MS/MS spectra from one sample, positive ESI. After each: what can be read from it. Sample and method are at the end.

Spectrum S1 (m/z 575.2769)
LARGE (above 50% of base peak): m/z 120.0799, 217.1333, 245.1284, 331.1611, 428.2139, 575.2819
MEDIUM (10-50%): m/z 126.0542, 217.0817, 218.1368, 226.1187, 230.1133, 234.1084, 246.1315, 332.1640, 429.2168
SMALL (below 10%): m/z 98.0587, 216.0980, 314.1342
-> Likely NC(=O)CCC(NC(=O)C1CCCN1C(=O)C1CCCN1C(=O)C(N)Cc1ccccc1)C(=O)NC(CO)C(=O)O or a close isomer (C27H38N6O8, [M+H]+). Estimated probability 0.76. It comes off at 216 s.
Peak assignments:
- 575.2819 precursor
- 230.1133 C9H16N3O4+
- 217.1333 C13H17N2O+
- 126.0542 C6H8NO2+
- 98.0587 C5H8NO+
Candidates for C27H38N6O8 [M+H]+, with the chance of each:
- NC(=O)CCC(NC(=O)C1CCCN1C(=O)C1CCCN1C(=O)C(N)Cc1ccccc1)C(=O)NC(CO)C(=O)O (0.76)
- none of these (0.24)

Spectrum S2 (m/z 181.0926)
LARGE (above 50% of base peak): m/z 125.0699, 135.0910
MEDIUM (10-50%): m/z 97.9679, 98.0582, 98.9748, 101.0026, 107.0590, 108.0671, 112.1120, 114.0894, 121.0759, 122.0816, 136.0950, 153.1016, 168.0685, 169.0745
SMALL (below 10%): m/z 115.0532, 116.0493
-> Small ions: 112.1120 C7H14N+. It comes off at 217 s.

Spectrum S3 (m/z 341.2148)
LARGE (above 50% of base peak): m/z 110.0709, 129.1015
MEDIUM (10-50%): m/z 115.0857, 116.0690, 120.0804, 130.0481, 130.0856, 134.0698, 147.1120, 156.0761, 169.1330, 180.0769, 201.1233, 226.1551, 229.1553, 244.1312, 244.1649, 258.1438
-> C16H29N4O4+; most likely C16H28N4O4 as [M+H]+. No structure assigned. This scan alone may not settle the call. Estimated probability 0.86. It comes off at 219 s.
Peak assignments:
- 258.1438 C11H20N3O4+ loss of C5H9N
- 244.1649 C11H22N3O3+ loss of C5H7NO
- 244.1312 C15H18NO2+ loss of CH11N3O2
- 229.1553 C11H21N2O3+
- 226.1551 C11H20N3O2+
- 201.1233 C9H17N2O3+
- 180.0769 C8H10N3O2+
- 169.1330 C9H17N2O+
- 156.0761 C6H10N3O2+
- 147.1120 C6H15N2O2+
- 134.0698 C7H8N3+
- 130.0856 C6H12NO2+
- 130.0481 C5H8NO3+
- 129.1015 C6H13N2O+
- 116.0690 C5H10NO2+
- 115.0857 C5H11N2O+
- 110.0709 C5H8N3+
Candidates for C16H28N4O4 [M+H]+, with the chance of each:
- Pro-Lys-Pro, NCCCCC(NC(=O)C1CCCN1)C(=O)N1CCCC1C(=O)O (0.36)
- prolylprolyllysine, NCCCCC(NC(=O)C1CCCN1C(=O)C1CCCN1)C(=O)O (0.04)
- none of these (0.60)

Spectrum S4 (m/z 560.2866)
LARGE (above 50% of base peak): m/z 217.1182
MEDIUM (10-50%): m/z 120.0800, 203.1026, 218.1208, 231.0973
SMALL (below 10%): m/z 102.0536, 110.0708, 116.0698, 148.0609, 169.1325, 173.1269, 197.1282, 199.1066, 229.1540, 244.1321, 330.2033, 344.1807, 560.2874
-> C24H42N5O10+; most likely C24H41N5O10 as [M+H]+. No structure assigned. This scan alone may not settle the call. Estimated probability 0.92. It comes off at 220 s.
Peak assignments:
- 560.2874 precursor
- 344.1807 C15H26N3O6+
- 244.1321 C15H18NO2+
- 231.0973 C9H15N2O5+
- 229.1540 C11H21N2O3+
- 217.1182 C9H17N2O4+
- 203.1026 C8H15N2O4+
- 199.1066 C9H15N2O3+
- 197.1282 C10H17N2O2+
- 173.1269 C8H17N2O2+
- 169.1325 C9H17N2O+
- 116.0698 C5H10NO2+
- 110.0708 C5H8N3+
- 102.0536 C4H8NO2+
Candidates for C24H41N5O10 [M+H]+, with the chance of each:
- CCC(C)C(NC(=O)C(CCC(=O)O)NC(=O)C(N)C(C)O)C(=O)N1CCCC1C(=O)NC(C(=O)O)C(C)O (in silico) (0.11)
- CC(C)CC(NC(=O)C(CCC(=O)O)NC(=O)C(N)C(C)O)C(=O)N1CCCC1C(=O)NC(C(=O)O)C(C)O (in silico) (0.07)
- none of these (0.82)

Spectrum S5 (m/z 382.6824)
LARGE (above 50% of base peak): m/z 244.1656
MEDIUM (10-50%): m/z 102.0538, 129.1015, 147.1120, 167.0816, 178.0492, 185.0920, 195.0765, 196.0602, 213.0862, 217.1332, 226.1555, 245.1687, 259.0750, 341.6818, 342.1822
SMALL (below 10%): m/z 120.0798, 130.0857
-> Small ions: 102.0538 C4H8NO2+. It comes off at 222 s.

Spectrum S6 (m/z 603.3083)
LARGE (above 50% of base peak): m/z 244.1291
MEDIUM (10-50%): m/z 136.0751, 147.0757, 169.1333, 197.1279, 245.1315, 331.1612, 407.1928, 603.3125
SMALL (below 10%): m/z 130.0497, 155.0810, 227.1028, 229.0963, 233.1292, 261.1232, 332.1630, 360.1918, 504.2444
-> C29H43N6O8+; most likely C29H42N6O8 as [M+H]+. No structure assigned. Estimated probability 0.88. It comes off at 223 s.
Peak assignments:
- 603.3125 precursor
- 504.2444 C24H34N5O7+ loss of C5H9NO
- 197.1279 C10H17N2O2+
- 169.1333 C9H17N2O+
- 155.0810 C7H11N2O2+
- 147.0757 C5H11N2O3+
- 136.0751 C8H10NO+
- 130.0497 C5H8NO3+
Candidates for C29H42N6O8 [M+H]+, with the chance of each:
- CC(C)C(N)C(=O)N1CCCC1C(=O)NC(Cc1ccc(O)cc1)C(=O)N1CCCC1C(=O)NC(CCC(N)=O)C(=O)O (0.43)
- none of these (0.57)

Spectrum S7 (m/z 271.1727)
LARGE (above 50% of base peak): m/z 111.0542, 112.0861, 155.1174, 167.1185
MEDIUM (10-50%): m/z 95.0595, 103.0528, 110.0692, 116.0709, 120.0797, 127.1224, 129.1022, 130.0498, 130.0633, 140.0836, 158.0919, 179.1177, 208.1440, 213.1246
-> Formula candidates: C12H23N4O3+, score 0.80. If right, neutral C12H22N4O3, [M+H]+. If C12H23N4O3+: fragment formulas: 213.1246 C10H17N2O3+, 208.1440 C11H18N3O+, 179.1177 C10H15N2O+, 167.1185 C9H15N2O+, 158.0919 C6H12N3O2+, 155.1174 C8H15N2O+, 130.0633 C9H8N+, 130.0498 C5H8NO3+, 129.1022 C6H13N2O+, 127.1224 C7H15N2+, 116.0709 C5H10NO2+, 112.0861 C5H10N3+, 111.0542 C5H7N2O+, 110.0692 C5H8N3+, 103.0528 C8H7+, 95.0595 C5H7N2+. It comes off at 224 s.

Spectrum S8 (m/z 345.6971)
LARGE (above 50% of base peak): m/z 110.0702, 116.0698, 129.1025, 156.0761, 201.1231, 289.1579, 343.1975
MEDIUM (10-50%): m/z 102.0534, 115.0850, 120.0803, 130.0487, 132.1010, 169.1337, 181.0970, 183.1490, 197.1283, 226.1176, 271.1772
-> Small ions: 116.0698 C5H10NO2+, 115.0850 C5H11N2O+, 102.0534 C4H8NO2+. It comes off at 227 s.

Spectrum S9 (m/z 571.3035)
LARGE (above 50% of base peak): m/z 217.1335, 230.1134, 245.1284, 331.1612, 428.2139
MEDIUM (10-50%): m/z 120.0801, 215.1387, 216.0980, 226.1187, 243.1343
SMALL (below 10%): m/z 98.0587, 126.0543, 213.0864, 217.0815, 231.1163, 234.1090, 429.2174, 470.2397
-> [M+H]+ of C25H42N6O9; a weak lead is CCC(C)C(NC(=O)C(N)CCC(=O)O)C(=O)NC(C(=O)N1CCCC1C(=O)NC(CC(N)=O)C(=O)O)C(C)C or something close to it. This scan alone may not settle the call. Estimated probability 0.50. It comes off at 228 s.
Peak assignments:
- 230.1134 C9H16N3O4+
- 217.1335 C13H17N2O+
- 215.1387 C10H19N2O3+
- 126.0543 C6H8NO2+
- 98.0587 C5H8NO+
Candidates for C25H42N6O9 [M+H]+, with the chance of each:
- CCC(C)C(NC(=O)C(N)CCC(=O)O)C(=O)NC(C(=O)N1CCCC1C(=O)NC(CC(N)=O)C(=O)O)C(C)C (0.11)
- none of these (0.89)

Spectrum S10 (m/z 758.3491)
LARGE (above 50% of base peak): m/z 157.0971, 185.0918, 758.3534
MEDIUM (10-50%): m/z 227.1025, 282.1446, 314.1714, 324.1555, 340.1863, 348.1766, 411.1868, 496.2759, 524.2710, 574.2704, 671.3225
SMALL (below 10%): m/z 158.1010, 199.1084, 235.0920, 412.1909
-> Tentative composition C32H52N7O14+. Estimated probability 0.68. It comes off at 229 s.
Peak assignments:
- 758.3534 precursor
- 671.3225 C29H47N6O12+ loss of C3H5NO2
- 185.0918 C8H13N2O3+
- 157.0971 C7H13N2O2+

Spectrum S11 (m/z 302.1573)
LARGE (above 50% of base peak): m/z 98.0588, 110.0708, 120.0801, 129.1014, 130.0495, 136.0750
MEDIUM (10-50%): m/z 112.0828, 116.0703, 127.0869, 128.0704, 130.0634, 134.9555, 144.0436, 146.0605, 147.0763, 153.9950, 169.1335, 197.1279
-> Small ions: 116.0703 C5H10NO2+. It comes off at 229 s.

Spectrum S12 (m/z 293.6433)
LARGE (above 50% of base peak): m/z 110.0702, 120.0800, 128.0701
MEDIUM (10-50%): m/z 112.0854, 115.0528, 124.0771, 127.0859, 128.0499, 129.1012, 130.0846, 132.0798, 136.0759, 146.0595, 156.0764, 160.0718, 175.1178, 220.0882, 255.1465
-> No annotation. It comes off at 230 s.

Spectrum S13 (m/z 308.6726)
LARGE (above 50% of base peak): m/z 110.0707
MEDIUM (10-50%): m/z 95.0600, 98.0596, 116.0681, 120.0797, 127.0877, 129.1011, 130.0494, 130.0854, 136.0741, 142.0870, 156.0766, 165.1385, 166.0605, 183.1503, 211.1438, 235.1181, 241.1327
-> No annotation. It comes off at 234 s.

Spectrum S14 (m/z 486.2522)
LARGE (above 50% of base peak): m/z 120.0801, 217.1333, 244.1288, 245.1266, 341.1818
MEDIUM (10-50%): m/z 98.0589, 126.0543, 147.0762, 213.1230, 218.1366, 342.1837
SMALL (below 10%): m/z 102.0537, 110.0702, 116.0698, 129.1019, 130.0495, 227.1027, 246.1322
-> Small ions: 116.0698 C5H10NO2+, 102.0537 C4H8NO2+. It comes off at 235 s.

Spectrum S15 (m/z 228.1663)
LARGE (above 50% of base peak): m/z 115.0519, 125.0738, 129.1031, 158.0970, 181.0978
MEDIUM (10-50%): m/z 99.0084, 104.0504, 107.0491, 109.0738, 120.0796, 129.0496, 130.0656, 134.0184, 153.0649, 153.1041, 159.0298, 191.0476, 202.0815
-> Unassigned. It comes off at 235 s.

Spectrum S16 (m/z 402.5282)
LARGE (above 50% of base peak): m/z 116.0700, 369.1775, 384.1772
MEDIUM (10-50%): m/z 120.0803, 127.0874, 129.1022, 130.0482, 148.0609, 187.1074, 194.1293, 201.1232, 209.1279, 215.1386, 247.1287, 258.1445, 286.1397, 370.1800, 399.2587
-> Small ions: 127.0874 C6H11N2O+, 116.0700 C5H10NO2+. It comes off at 236 s.

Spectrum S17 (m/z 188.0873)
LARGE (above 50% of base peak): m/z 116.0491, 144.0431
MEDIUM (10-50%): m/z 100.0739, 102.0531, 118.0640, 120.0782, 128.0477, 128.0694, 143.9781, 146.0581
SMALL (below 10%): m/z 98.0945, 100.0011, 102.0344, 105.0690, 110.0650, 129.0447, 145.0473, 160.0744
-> Not annotated. It comes off at 236 s.

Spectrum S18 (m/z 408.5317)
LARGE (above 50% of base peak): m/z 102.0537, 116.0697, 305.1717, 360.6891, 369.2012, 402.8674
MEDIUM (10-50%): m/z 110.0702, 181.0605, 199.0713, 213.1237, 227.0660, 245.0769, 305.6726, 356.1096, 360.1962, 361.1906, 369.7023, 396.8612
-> Small ions: 116.0697 C5H10NO2+, 102.0537 C4H8NO2+. It comes off at 239 s.

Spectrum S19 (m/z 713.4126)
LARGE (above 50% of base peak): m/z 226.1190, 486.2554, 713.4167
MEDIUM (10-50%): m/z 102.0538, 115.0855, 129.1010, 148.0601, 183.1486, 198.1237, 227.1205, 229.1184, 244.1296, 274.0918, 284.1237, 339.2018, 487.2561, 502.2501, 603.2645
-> Tentative composition C32H57N8O10+. Estimated probability 0.66. It comes off at 239 s.
Peak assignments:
- 713.4167 precursor
- 502.2501 C21H36N5O9+
- 486.2554 C21H36N5O8+
- 198.1237 C9H16N3O2+
- 183.1486 C10H19N2O+
- 129.1010 C6H13N2O+
- 115.0855 C5H11N2O+
- 102.0538 C4H8NO2+

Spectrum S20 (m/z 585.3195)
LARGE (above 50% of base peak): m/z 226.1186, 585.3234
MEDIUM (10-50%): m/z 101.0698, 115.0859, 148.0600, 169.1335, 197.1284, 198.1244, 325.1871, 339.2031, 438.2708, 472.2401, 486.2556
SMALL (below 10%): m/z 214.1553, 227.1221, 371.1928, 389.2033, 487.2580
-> [M+H]+ of C26H44N6O9; a weak lead is CC(C)CC(NC(=O)C(CCC(N)=O)NC(=O)C1CCCN1C(=O)C(N)C(C)C)C(=O)NC(CCC(=O)O)C(=O)O or something close to it. Estimated probability 0.52. It comes off at 242 s.
Peak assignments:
- 585.3234 precursor
- 486.2556 C21H36N5O8+ loss of C5H9NO
- 371.1928 C16H27N4O6+
- 226.1186 C10H16N3O3+
- 197.1284 C10H17N2O2+
- 169.1335 C9H17N2O+
- 115.0859 C5H11N2O+
- 101.0698 C4H9N2O+
Candidates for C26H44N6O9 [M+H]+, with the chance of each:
- CC(C)CC(NC(=O)C(CCC(N)=O)NC(=O)C1CCCN1C(=O)C(N)C(C)C)C(=O)NC(CCC(=O)O)C(=O)O (0.22)
- CCC(C)C(NC(=O)C(CCC(N)=O)NC(=O)C1CCCN1C(=O)C(N)C(C)C)C(=O)NC(CCC(=O)O)C(=O)O (in silico) (0.04)
- none of these (0.74)

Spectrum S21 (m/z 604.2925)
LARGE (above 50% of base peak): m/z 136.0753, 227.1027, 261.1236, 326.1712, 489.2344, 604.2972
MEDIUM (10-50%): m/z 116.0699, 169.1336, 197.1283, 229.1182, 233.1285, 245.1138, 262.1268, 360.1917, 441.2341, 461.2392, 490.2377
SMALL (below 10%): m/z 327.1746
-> Likely beta-casochemotide-1, CC(C)C(NC(=O)C1CCCN1C(=O)C(N)Cc1ccc(O)cc1)C(=O)NC(CCC(=O)O)C(=O)N1CCCC1C(=O)O or a close isomer (C29H41N5O9, [M+H]+). Estimated probability 0.74. It comes off at 243 s.
Peak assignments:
- 604.2972 precursor
- 489.2344 C24H33N4O7+
- 229.1182 C10H17N2O4+
- 197.1283 C10H17N2O2+
- 169.1336 C9H17N2O+
- 136.0753 C8H10NO+
- 116.0699 C5H10NO2+
Candidates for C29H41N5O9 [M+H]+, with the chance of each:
- beta-casochemotide-1, CC(C)C(NC(=O)C1CCCN1C(=O)C(N)Cc1ccc(O)cc1)C(=O)NC(CCC(=O)O)C(=O)N1CCCC1C(=O)O (0.74)
- none of these (0.26)

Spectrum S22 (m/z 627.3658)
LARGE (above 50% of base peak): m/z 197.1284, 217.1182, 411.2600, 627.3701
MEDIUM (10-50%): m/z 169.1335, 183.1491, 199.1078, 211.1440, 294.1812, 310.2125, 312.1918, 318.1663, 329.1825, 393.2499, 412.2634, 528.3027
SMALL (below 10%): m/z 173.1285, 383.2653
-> [M+H]+ of C29H50N6O9; a weak lead is CCC(C)C(NC(=O)C1CCCN1C(=O)C(N)C(C)C)C(=O)NC(C(=O)N1CCCC1C(=O)NC(C(=O)O)C(C)O)C(C)O or something close to it. Class: Polypeptides. Estimated probability 0.52. It comes off at 243 s.
Peak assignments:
- 627.3701 precursor
- 528.3027 C24H42N5O8+ loss of C5H9NO
- 211.1440 C11H19N2O2+
- 199.1078 C9H15N2O3+
- 197.1284 C10H17N2O2+
- 183.1491 C10H19N2O+
- 173.1285 C8H17N2O2+
- 169.1335 C9H17N2O+
Candidates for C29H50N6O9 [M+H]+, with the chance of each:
- CCC(C)C(NC(=O)C1CCCN1C(=O)C(N)C(C)C)C(=O)NC(C(=O)N1CCCC1C(=O)NC(C(=O)O)C(C)O)C(C)O (0.26)
- CC(C)CC(NC(=O)C1CCCN1C(=O)C(N)C(C)C)C(=O)NC(C(=O)N1CCCC1C(=O)NC(C(=O)O)C(C)O)C(C)O (in silico) (0.06)
- none of these (0.68)

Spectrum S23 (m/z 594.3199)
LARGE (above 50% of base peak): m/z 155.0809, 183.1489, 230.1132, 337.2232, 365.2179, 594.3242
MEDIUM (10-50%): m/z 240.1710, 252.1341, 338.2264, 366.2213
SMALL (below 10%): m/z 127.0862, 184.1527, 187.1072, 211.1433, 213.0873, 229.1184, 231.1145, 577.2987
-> [M+H]+ of C27H43N7O8; a weak lead is CCC(C)C(NC(=O)C1CCCN1C(=O)CNC(=O)C1CCCN1)C(=O)N1CCCC1C(=O)NC(CC(N)=O)C(=O)O or something close to it. Estimated probability 0.67. It comes off at 245 s.
Peak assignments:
- 594.3242 precursor
- 577.2987 C27H41N6O8+ loss of NH3
- 211.1433 C11H19N2O2+
- 187.1072 C8H15N2O3+
- 183.1489 C10H19N2O+
- 155.0809 C7H11N2O2+
- 127.0862 C6H11N2O+
Candidates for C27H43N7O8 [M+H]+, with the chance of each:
- CCC(C)C(NC(=O)C1CCCN1C(=O)CNC(=O)C1CCCN1)C(=O)N1CCCC1C(=O)NC(CC(N)=O)C(=O)O (0.67)
- CC(C)CC(NC(=O)C1CCCN1C(=O)CNC(=O)C1CCCN1)C(=O)N1CCCC1C(=O)NC(CC(N)=O)C(=O)O (in silico) (0.04)
- none of these (0.29)

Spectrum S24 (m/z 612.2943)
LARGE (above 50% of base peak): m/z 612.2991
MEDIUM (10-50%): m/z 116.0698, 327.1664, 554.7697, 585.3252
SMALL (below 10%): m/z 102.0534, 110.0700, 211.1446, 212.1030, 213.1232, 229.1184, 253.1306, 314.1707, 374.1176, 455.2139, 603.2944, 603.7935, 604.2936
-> Small ions: 116.0698 C5H10NO2+, 102.0534 C4H8NO2+. It comes off at 246 s.

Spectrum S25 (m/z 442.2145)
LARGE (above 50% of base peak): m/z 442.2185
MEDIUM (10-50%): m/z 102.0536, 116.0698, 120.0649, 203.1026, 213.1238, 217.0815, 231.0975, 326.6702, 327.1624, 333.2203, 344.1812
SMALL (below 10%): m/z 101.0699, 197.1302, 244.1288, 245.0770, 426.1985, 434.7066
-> Tentative composition C20H32N3O8+. Another ion of the same compound would help confirm this. Estimated probability 0.52. It comes off at 246 s.
Peak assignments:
- 442.2185 precursor
- 344.1812 C15H26N3O6+ loss of C5H6O2
- 245.0770 C9H13N2O6+
- 244.1288 C10H18N3O4+
- 217.0815 C8H13N2O5+
- 203.1026 C8H15N2O4+
- 197.1302 C15H17+
- 120.0649 C4H10NO3+
- 116.0698 C5H10NO2+
- 102.0536 C4H8NO2+
- 101.0699 C4H9N2O+

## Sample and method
Organism: Photorhabdus or Xenorhabdus
Instrument: impact
Preparation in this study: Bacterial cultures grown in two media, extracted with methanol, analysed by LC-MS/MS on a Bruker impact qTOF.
Extract: methanol
Method: Bruker impact qTOF LC-MS/MS
Material: bacterial culture extract
Dataset: PhotoXeno Thai screen
